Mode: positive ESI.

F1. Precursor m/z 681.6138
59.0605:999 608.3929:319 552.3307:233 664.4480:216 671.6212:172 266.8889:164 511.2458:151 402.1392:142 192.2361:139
Best ion formula, uncertain: C41H81N2O5+. Much of the strong signal is not assigned to this ion.

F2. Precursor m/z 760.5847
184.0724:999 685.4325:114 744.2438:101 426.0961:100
Likely formula C42H82NO8P ([M+H]+, ion C42H83NO8P+). Likely class: Glycerophospholipids.
Peak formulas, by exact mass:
- 184.0724 = C5H15NO4P+

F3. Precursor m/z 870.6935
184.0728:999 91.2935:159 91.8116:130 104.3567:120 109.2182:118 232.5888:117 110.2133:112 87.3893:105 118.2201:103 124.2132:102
The ion is C50H97NO8P+. This scan alone may not settle the call. Much of the strong signal is not assigned to this ion.

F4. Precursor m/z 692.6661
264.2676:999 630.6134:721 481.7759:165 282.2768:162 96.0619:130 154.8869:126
Ranked ion formulas (unconfirmed): C43H86N3O3+ 0.33. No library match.

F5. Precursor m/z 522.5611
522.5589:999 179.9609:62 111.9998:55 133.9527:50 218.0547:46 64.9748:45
Likely inorganic or metal-containing ion.

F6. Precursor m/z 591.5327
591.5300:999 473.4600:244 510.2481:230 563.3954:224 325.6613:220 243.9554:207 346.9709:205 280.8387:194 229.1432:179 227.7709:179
The ion is C36H72NaO4+. Another ion of the same compound would help confirm this. Much of the strong signal is not assigned to this ion.

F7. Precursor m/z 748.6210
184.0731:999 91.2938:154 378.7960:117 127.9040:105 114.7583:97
Likely the lipid PC O-34:0 (C42H86NO7P, [M+H]+).
Peak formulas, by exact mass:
- 184.0731 = C5H15NO4P+

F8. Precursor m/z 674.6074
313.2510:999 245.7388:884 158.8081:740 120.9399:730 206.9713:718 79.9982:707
Best ion formula, uncertain: C43H80NO4+.

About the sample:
Sample origin: Homo sapiens
Instrument: Thermo Q Exactive Orbitrap
Sample metadata: material: prostate cancer cells; strain: CWR22res; genotype: empty vector control; extract: butanol-methanol 1:1; condition: CWR22res_EV; chromatography: Reversed phase; Acquity CSH C18 (100 x 2.1mm, 1.7um)
Dataset: THEM6-mediated lipid remodelling sustains stress resistance in cancer (Part 3)
Repository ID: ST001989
